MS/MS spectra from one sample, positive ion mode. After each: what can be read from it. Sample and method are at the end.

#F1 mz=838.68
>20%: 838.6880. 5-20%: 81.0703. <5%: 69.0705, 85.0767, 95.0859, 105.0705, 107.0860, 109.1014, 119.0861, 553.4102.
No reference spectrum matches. No confident formula. Small ions: 119.0861 C9H11+, 109.1014 C8H13+, 107.0860 C8H11+, 105.0705 C8H9+, 95.0859 C7H11+, 85.0767 C4H9N2+, 81.0703 C6H9+, 69.0705 C5H9+. It comes off at 8.9 min.

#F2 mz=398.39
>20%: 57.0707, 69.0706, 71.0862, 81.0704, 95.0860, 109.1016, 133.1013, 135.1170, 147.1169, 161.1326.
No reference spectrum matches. No confident formula. Small ions: 161.1326 C12H17+, 147.1169 C11H15+, 135.1170 C10H15+, 109.1016 C8H13+, 95.0860 C7H11+, 81.0704 C6H9+, 71.0862 C5H11+. It comes off at 8.8 min.

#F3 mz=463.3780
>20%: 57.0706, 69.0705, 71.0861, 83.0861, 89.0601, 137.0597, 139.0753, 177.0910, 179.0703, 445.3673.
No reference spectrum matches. No confident formula. Small ions: 89.0601 C4H9O2+, 83.0861 C6H11+, 71.0861 C5H11+, 69.0705 C5H9+. Possible markers: 89.0601 (polyethylene glycol unit). It comes off at 8.8 min.

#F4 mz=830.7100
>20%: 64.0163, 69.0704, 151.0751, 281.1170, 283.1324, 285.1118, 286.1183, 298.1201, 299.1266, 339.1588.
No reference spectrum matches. No confident formula. Small ions: 69.0704 C5H9+. It comes off at 8.8 min.

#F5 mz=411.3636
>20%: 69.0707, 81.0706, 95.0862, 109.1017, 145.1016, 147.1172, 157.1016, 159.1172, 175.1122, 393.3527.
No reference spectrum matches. No confident formula. Small ions: 159.1172 C12H15+, 157.1016 C12H13+, 147.1172 C11H15+, 145.1016 C11H13+, 109.1017 C8H13+, 95.0862 C7H11+. It comes off at 8.8 min.

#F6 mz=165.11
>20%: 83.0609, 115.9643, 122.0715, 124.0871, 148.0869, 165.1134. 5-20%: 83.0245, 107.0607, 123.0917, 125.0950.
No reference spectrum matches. No confident formula. Small ions: 83.0609 C4H7N2+. It comes off at 8.9 min.

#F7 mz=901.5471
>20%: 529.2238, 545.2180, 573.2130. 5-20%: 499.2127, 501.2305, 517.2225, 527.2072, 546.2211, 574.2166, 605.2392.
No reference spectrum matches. No confident formula. It comes off at 9.0 min.

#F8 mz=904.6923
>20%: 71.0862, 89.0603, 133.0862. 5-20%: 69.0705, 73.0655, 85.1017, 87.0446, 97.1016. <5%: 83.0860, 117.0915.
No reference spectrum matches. No confident formula. Small ions: 97.1016 C7H13+, 89.0603 C4H9O2+, 87.0446 C4H7O2+, 85.1017 C6H13+. Possible markers: 89.0603 (polyethylene glycol unit). It comes off at 8.6 min.

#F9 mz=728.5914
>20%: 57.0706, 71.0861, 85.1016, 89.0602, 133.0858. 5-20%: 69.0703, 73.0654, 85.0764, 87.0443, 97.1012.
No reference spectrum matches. No confident formula. Small ions: 97.1012 C7H13+, 89.0602 C4H9O2+, 87.0443 C4H7O2+, 85.1016 C6H13+, 85.0764 C4H9N2+, 73.0654 C4H9O+, 71.0861 C5H11+, 69.0703 C5H9+. Possible markers: 89.0602 (polyethylene glycol unit). It comes off at 8.8 min.

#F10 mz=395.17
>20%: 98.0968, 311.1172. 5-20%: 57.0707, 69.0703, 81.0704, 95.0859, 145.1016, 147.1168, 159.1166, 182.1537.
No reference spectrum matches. No confident formula. Small ions: 159.1166 C12H15+, 147.1168 C11H15+, 145.1016 C11H13+, 98.0968 C6H12N+, 95.0859 C7H11+, 81.0704 C6H9+, 69.0703 C5H9+. It comes off at 8.8 min.

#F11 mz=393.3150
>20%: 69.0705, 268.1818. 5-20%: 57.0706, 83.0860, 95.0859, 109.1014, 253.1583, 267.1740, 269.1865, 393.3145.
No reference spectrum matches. No confident formula. Small ions: 109.1014 C8H13+, 95.0859 C7H11+, 83.0860 C6H11+, 69.0705 C5H9+. It comes off at 8.9 min.

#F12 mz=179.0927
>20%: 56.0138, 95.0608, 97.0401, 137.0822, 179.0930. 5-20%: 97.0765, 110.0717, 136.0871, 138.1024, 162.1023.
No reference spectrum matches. No confident formula. Small ions: 137.0822 C6H9N4+, 136.0871 C7H10N3+, 110.0717 C5H8N3+, 97.0765 C5H9N2+, 97.0401 C4H5N2O+, 95.0608 C5H7N2+. It comes off at 8.9 min.

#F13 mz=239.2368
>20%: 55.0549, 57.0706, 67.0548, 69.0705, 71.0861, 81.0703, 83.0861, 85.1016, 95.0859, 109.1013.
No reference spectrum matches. No confident formula. Small ions: 109.1013 C8H13+, 95.0859 C7H11+, 85.1016 C6H13+, 83.0861 C6H11+, 81.0703 C6H9+, 71.0861 C5H11+, 69.0705 C5H9+, 67.0548 C5H7+. It comes off at 8.9 min.

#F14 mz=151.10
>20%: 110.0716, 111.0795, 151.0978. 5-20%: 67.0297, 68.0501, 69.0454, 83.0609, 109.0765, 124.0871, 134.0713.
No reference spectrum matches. No confident formula. Small ions: 110.0716 C5H8N3+, 109.0765 C6H9N2+, 83.0609 C4H7N2+, 68.0501 C4H6N+. Possible markers: 110.0716 (histidine immonium). It comes off at 8.8 min.

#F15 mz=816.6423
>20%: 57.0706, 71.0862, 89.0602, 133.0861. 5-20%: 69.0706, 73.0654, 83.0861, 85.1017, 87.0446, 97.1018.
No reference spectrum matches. No confident formula. Small ions: 97.1018 C7H13+, 89.0602 C4H9O2+, 87.0446 C4H7O2+, 85.1017 C6H13+, 83.0861 C6H11+, 73.0654 C4H9O+, 71.0862 C5H11+. Possible markers: 89.0602 (polyethylene glycol unit). It comes off at 8.7 min.

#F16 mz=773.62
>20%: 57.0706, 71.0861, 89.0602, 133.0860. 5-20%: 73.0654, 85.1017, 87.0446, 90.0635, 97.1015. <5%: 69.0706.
Ion C40H86NO12+, likely [M+NH4]+ of C40H82O12; structure open. Likely class: Organooxygen compounds. What was isolated is the M+1 isotope of that ion. It comes off at 8.6 min.

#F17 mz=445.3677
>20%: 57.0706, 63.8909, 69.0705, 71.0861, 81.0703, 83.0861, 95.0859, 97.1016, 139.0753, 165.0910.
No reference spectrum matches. No confident formula. Small ions: 97.1016 C7H13+, 95.0859 C7H11+, 83.0861 C6H11+, 81.0703 C6H9+, 71.0861 C5H11+, 69.0705 C5H9+. It comes off at 8.9 min.

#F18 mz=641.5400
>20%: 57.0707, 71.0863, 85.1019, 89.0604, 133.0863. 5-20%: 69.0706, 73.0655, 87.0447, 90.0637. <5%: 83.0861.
[M+NH4]+ of C34H70O9; a weak lead is CCCCCCCCCCCCCCCCCCOCCOCCOCCOCCOCCOCCOCCOCCO or something close to it. Likely class: Organooxygen compounds. What was isolated is the M+1 isotope of that ion. It comes off at 8.7 min.

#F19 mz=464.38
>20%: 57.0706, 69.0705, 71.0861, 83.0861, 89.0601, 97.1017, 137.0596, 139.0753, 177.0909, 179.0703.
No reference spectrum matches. No confident formula. Small ions: 97.1017 C7H13+, 89.0601 C4H9O2+, 83.0861 C6H11+, 71.0861 C5H11+, 69.0705 C5H9+. Possible markers: 89.0601 (polyethylene glycol unit). It comes off at 8.8 min.

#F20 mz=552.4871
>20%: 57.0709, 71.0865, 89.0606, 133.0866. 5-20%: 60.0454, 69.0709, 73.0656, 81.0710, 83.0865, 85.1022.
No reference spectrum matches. No confident formula. It comes off at 8.7 min.

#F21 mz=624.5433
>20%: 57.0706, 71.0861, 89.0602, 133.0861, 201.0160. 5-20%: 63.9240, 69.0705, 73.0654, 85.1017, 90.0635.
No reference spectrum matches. No confident formula. Small ions: 89.0602 C4H9O2+, 85.1017 C6H13+, 73.0654 C4H9O+, 71.0861 C5H11+, 69.0705 C5H9+. Possible markers: 89.0602 (polyethylene glycol unit). It comes off at 8.7 min.

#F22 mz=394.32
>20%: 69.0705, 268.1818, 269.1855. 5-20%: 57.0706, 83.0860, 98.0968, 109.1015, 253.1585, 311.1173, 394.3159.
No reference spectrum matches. No confident formula. Small ions: 109.1015 C8H13+, 98.0968 C6H12N+, 83.0860 C6H11+, 69.0705 C5H9+. It comes off at 9.0 min.

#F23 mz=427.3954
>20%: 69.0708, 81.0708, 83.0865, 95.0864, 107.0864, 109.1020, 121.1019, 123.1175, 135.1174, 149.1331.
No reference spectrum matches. No confident formula. Small ions: 149.1331 C11H17+, 135.1174 C10H15+, 123.1175 C9H15+. It comes off at 8.8 min.

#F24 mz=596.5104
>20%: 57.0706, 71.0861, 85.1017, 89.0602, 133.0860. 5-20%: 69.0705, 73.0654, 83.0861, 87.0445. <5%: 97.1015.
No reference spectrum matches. No confident formula. Small ions: 89.0602 C4H9O2+, 87.0445 C4H7O2+, 85.1017 C6H13+, 83.0861 C6H11+, 73.0654 C4H9O+, 71.0861 C5H11+. Possible markers: 89.0602 (polyethylene glycol unit). It comes off at 8.7 min.

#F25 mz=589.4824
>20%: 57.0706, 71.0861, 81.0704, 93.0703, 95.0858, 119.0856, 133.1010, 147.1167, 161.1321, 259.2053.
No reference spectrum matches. No confident formula. Small ions: 147.1167 C11H15+, 119.0856 C9H11+, 95.0858 C7H11+, 93.0703 C7H9+, 81.0704 C6H9+, 71.0861 C5H11+. It comes off at 8.9 min.

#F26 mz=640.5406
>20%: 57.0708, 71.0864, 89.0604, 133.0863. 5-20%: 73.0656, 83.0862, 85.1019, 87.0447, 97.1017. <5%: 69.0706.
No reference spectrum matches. No confident formula. Small ions: 97.1017 C7H13+, 89.0604 C4H9O2+, 87.0447 C4H7O2+, 85.1019 C6H13+. Possible markers: 89.0604 (polyethylene glycol unit). It comes off at 8.8 min.

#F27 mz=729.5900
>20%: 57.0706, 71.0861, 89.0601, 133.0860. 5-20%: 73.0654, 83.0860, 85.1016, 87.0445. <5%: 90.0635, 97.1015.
[M+NH4]+ of C38H78O11; a weak lead is CCCCCCCCCCCCCCCCCCOCCOCCOCCOCCOCCOCCOCCOCCOCCOCCO or something close to it. What was isolated is the M+1 isotope of that ion. It comes off at 8.6 min.

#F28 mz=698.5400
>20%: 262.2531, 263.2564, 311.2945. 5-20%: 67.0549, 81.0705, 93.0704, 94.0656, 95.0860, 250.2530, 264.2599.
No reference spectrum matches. No confident formula. Small ions: 95.0860 C7H11+, 94.0656 C6H8N+, 93.0704 C7H9+, 81.0705 C6H9+, 67.0549 C5H7+. It comes off at 8.9 min.

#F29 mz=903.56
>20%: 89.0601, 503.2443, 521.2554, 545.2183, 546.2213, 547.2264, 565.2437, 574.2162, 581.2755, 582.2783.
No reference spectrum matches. No confident formula. Small ions: 89.0601 C4H9O2+. Possible markers: 89.0601 (polyethylene glycol unit). It comes off at 9.0 min.

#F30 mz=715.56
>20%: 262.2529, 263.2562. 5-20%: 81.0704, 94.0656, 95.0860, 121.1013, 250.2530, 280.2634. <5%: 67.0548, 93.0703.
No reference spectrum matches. No confident formula. Small ions: 95.0860 C7H11+, 94.0656 C6H8N+, 81.0704 C6H9+. It comes off at 8.9 min.

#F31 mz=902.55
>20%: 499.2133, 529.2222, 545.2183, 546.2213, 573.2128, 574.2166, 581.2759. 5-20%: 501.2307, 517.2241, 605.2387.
Ion C55H73N4O7+, likely [M+H]+ of C55H72N4O7; structure open. What was isolated is the M+1 isotope of that ion. It comes off at 9.0 min.

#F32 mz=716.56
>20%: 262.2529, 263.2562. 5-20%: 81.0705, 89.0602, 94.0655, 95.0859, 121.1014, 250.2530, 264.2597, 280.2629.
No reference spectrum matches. No confident formula. Small ions: 95.0859 C7H11+, 94.0655 C6H8N+, 89.0602 C4H9O2+, 81.0705 C6H9+. It comes off at 8.9 min.

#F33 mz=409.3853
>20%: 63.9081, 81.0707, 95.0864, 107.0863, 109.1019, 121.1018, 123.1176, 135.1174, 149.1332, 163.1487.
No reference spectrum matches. No confident formula. Small ions: 163.1487 C12H19+, 149.1332 C11H17+, 135.1174 C10H15+. It comes off at 8.8 min.

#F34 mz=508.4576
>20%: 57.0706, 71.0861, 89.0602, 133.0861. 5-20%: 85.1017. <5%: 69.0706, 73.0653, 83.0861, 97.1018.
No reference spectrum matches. No confident formula. Small ions: 89.0602 C4H9O2+, 85.1017 C6H13+, 71.0861 C5H11+. Possible markers: 89.0602 (polyethylene glycol unit). It comes off at 8.7 min.

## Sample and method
Organism: Euphorbiaceae
Instrument: Q-Exactive Plus
Preparation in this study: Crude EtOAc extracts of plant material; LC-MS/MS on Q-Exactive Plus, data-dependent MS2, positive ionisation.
Material: plant crude extract
Method: Q-Exactive Plus, ddMS2, positive mode
Extract: ethyl acetate
Setting: New Caledonia
Dataset: New Caledonian Euphorbiaceae part2
Accession: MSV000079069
